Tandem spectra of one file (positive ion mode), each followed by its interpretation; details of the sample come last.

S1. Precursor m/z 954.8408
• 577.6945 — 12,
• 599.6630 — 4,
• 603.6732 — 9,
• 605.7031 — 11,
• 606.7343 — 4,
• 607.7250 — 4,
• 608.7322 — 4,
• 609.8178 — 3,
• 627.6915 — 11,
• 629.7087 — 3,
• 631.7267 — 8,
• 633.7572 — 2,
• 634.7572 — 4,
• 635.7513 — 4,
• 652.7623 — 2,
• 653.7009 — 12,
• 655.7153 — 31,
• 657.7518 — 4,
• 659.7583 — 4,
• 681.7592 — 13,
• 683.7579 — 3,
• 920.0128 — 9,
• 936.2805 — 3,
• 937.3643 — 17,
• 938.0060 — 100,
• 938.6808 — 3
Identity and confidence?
The ion is C61H112NO6+. This scan alone may not settle the call. Much of the strong signal is not assigned to this ion. RT 4286 s.

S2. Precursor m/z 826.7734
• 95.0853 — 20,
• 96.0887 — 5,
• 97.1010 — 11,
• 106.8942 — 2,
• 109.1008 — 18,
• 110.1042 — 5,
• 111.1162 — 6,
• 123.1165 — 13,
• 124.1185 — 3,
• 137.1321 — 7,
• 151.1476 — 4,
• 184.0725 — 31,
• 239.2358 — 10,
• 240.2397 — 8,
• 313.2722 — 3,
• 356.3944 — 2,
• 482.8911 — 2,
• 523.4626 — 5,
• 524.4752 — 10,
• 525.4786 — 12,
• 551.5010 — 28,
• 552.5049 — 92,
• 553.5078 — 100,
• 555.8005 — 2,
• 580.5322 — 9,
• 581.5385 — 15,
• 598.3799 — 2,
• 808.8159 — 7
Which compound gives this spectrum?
By mass alone: 137.1321 C10H17+, 123.1165 C9H15+, 111.1162 C8H15+, 109.1008 C8H13+, 97.1010 C7H13+, 95.0853 C7H11+. No confident formula. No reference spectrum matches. RT 4273 s.

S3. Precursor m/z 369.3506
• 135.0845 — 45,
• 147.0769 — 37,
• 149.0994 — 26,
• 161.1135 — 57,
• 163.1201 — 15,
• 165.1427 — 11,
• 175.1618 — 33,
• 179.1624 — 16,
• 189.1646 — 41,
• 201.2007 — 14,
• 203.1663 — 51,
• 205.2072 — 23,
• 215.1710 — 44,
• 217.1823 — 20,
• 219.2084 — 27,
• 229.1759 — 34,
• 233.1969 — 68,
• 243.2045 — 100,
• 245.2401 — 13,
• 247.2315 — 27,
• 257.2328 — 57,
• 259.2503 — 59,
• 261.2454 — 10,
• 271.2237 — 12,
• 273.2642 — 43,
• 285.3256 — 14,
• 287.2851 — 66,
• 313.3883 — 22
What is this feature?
The ion is C27H45+. This scan alone may not settle the call. Much of the strong signal is not assigned to this ion. RT 4260 s.

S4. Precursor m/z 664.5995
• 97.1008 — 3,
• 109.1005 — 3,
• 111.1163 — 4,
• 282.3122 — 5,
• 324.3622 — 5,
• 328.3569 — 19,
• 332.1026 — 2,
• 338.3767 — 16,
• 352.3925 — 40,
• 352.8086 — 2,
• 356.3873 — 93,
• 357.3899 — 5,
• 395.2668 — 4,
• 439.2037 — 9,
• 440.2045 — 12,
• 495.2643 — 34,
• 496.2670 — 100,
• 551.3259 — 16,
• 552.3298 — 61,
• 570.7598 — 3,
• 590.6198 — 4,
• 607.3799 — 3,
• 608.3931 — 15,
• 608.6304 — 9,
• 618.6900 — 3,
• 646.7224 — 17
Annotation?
Reads as inorganic or metal-containing ion. This scan alone may not settle the call. Confidence 0.66. RT 4294 s.

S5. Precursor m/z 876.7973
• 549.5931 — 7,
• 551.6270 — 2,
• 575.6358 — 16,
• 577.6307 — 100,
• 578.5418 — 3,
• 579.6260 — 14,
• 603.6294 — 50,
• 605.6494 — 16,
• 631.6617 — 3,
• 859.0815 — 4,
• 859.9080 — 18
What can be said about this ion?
The ion is C55H106NO6+. Class: Glycerolipids. This scan alone may not settle the call. Confidence 0.90. RT 4294 s.
Fragment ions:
  m/z 549.5931 C38H77O+
  m/z 577.6307 C40H81O+

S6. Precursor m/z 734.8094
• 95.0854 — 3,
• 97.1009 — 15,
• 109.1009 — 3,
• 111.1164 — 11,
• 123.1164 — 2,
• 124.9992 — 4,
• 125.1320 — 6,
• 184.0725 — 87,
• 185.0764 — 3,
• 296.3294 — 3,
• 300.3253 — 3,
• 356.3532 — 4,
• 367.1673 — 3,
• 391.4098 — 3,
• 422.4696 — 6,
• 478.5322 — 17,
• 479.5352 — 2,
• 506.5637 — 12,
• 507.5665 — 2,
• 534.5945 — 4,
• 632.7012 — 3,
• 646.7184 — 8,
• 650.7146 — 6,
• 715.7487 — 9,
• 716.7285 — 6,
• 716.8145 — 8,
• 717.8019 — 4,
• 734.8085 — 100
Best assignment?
By mass alone: 125.1320 C9H17+, 111.1164 C8H15+, 97.1009 C7H13+. No confident formula. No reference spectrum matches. RT 4301 s.

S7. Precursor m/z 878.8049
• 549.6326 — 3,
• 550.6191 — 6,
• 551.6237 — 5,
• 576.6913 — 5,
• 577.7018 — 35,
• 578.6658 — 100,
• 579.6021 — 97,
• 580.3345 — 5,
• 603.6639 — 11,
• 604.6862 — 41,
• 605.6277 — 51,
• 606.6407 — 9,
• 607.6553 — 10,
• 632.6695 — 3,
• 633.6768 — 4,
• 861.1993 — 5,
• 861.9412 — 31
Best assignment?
Tentative composition C55H106NO6+. The selected precursor is its M+2 isotope peak. RT 4265 s.

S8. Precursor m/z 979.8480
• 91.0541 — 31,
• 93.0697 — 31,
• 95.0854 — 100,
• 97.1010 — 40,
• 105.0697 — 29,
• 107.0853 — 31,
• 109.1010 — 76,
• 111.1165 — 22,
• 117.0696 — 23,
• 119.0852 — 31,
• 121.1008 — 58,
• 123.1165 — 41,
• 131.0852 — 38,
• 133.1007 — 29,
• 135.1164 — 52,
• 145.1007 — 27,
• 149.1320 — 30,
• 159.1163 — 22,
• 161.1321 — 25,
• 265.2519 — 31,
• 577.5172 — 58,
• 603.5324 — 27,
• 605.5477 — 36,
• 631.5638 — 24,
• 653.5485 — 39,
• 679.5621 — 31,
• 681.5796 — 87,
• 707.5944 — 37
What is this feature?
Tentative composition C67H111O4+. RT 4296 s.
Fragment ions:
  m/z 91.0541 C7H7+
  m/z 93.0697 C7H9+
  m/z 95.0854 C7H11+
  m/z 97.1010 C7H13+
  m/z 105.0697 C8H9+
  m/z 107.0853 C8H11+
  m/z 109.1010 C8H13+
  m/z 111.1165 C8H15+
  m/z 117.0696 C9H9+
  m/z 119.0852 C9H11+
  m/z 121.1008 C9H13+
  m/z 123.1165 C9H15+
  m/z 131.0852 C10H11+
  m/z 133.1007 C10H13+
  m/z 135.1164 C10H15+
  m/z 145.1007 C11H13+
  m/z 149.1320 C11H17+
  m/z 159.1163 C12H15+
  m/z 161.1321 C12H17+
  m/z 265.2519 C18H33O+
  m/z 577.5172 C37H69O4+
  m/z 603.5324 C39H71O4+
  m/z 605.5477 C39H73O4+
  m/z 631.5638 C41H75O4+
  m/z 653.5485 C43H73O4+
  m/z 679.5621 C45H75O4+
  m/z 681.5796 C45H77O4+
  m/z 707.5944 C47H79O4+

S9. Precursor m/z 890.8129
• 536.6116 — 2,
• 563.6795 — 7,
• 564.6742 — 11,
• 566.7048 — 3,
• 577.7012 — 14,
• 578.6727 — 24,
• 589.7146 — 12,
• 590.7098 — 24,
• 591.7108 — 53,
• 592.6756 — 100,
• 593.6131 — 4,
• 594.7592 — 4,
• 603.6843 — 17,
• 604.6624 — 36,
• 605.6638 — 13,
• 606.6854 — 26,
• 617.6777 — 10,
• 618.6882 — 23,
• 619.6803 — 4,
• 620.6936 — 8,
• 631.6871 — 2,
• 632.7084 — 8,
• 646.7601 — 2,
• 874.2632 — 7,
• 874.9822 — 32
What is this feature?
Tentative composition C56H108NO6+. RT 4287 s.

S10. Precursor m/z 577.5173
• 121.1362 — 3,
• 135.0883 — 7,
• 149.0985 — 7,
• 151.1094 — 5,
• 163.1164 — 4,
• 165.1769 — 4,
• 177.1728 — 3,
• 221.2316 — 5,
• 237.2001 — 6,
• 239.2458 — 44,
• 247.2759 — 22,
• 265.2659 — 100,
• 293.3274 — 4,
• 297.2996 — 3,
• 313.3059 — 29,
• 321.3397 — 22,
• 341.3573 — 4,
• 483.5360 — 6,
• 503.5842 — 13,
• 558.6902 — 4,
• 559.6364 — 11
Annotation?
The ion is C37H69O4+. This scan alone may not settle the call. RT 4267 s.

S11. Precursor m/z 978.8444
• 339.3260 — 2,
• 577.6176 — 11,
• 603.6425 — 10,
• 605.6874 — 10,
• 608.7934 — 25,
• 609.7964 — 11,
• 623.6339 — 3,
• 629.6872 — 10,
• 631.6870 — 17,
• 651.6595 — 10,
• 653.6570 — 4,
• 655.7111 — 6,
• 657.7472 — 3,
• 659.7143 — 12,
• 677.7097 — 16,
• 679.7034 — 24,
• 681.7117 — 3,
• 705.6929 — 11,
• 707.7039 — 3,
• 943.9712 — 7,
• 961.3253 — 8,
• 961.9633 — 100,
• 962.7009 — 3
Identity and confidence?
Tentative composition C63H112NO6+. RT 4272 s.

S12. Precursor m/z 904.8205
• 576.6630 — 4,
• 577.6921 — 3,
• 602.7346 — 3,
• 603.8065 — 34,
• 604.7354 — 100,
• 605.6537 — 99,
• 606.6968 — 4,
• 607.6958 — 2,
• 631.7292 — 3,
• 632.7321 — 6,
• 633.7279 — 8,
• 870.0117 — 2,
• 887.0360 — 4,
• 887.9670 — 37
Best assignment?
Tentative composition C57H108NO6+. The selected precursor is its M+2 isotope peak. RT 4268 s.

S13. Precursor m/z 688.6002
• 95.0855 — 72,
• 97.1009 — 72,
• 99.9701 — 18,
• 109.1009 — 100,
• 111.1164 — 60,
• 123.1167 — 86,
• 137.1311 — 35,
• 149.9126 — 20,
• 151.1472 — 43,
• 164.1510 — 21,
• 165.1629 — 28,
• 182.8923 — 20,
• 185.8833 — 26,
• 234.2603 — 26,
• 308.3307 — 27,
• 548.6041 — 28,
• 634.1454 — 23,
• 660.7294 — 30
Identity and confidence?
Tentative composition C47H78NO2+. Confidence 0.51. RT 4262 s.
Fragment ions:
  m/z 95.0855 C7H11+
  m/z 97.1009 C7H13+
  m/z 109.1009 C8H13+
  m/z 111.1164 C8H15+
  m/z 123.1167 C9H15+
  m/z 137.1311 C10H17+
  m/z 151.1472 C11H19+
  m/z 165.1629 C12H21+
  m/z 308.3307 C21H42N+

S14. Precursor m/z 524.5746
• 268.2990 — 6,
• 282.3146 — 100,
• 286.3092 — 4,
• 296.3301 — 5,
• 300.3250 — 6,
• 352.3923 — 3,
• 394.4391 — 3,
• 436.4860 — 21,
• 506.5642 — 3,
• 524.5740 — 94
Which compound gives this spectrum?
Ion C35H74NO+, likely [M]+ of C35H74NO; structure open. Class: Organonitrogen compounds. Confidence 0.76. RT 4300 s.
Fragment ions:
  m/z 268.2990 C18H38N+
  m/z 282.3146 C19H40N+
  m/z 286.3092 C18H40NO+
  m/z 296.3301 C20H42N+
  m/z 300.3250 C19H42NO+
  m/z 436.4860 C30H62N+ (C5H12O lost)
  m/z 524.5740 C35H74NO+ (precursor)

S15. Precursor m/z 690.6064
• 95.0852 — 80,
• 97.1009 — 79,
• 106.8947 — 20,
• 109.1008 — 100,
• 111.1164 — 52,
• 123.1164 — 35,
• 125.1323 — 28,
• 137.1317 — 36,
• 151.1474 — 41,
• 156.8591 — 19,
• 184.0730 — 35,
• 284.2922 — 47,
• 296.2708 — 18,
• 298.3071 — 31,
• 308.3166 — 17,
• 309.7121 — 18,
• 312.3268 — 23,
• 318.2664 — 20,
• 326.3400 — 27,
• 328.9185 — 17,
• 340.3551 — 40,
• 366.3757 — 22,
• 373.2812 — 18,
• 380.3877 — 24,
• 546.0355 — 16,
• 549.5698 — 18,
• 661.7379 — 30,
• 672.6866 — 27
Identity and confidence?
By mass alone: 151.1474 C11H19+, 137.1317 C10H17+, 125.1323 C9H17+, 123.1164 C9H15+, 111.1164 C8H15+, 109.1008 C8H13+, 97.1009 C7H13+, 95.0852 C7H11+. Candidate ion formulas, none certain: C43H80NO5+ (score 0.11, explains 76%). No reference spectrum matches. RT 4268 s.

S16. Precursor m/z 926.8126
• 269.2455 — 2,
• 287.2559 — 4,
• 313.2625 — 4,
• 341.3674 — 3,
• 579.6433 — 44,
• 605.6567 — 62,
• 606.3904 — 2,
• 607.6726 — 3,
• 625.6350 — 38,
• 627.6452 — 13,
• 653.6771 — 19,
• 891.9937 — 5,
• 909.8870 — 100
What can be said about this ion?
Tentative composition C59H108NO6+. This scan alone may not settle the call. Confidence 0.70. RT 4275 s.
Fragment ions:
  m/z 287.2559 C17H35O3+
  m/z 579.6433 C40H83O+
  m/z 605.6567 C42H85O+
  m/z 627.6452 C44H83O+
  m/z 653.6771 C43H89O3+

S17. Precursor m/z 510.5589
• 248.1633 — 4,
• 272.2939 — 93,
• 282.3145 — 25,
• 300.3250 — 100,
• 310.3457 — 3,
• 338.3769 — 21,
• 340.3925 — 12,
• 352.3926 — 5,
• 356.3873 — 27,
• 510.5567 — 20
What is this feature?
Ion C34H72NO+, likely [M]+ of C34H72NO; structure open. Confidence 0.75. RT 4276 s.
Fragment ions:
  m/z 272.2939 C17H38NO+
  m/z 282.3145 C19H40N+
  m/z 300.3250 C19H42NO+
  m/z 338.3769 C23H48N+
  m/z 340.3925 C23H50N+
  m/z 352.3926 C24H50N+
  m/z 356.3873 C23H50NO+
  m/z 510.5567 C34H72NO+ (precursor)
Candidates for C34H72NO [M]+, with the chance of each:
  CCCCCCCCCCCCCCCCC[N+](CCO)(CCCC)CCCCCCCCCCC (in silico) 0.14
  none of these 0.86

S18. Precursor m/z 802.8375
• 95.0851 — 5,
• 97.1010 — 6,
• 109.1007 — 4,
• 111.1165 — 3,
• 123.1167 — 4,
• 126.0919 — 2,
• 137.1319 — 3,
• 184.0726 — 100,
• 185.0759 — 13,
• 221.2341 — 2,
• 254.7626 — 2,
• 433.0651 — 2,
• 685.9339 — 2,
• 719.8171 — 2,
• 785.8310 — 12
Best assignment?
By mass alone: 97.1010 C7H13+, 95.0851 C7H11+. No confident formula. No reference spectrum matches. RT 4257 s.

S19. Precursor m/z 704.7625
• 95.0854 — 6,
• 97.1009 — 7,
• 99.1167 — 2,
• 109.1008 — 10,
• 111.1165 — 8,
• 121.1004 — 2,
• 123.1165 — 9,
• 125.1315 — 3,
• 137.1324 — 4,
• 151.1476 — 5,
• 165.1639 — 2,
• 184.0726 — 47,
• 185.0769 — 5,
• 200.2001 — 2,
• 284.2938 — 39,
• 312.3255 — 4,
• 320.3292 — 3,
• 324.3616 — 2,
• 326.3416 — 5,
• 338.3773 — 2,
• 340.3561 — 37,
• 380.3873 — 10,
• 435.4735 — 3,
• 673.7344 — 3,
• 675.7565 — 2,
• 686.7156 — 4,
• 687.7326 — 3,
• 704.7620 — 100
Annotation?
By mass alone: 151.1476 C11H19+, 137.1324 C10H17+, 125.1315 C9H17+, 123.1165 C9H15+, 111.1165 C8H15+, 109.1008 C8H13+, 97.1009 C7H13+, 95.0854 C7H11+. No confident formula. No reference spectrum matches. RT 4299 s.

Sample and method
Species: Homo sapiens
Mass spectrometer: LTQ Orbitrap Velos
Treatment: mock infection (control)
Time: 0 h
Method: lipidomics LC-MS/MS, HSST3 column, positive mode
Material: primary lung fibroblasts
Dataset: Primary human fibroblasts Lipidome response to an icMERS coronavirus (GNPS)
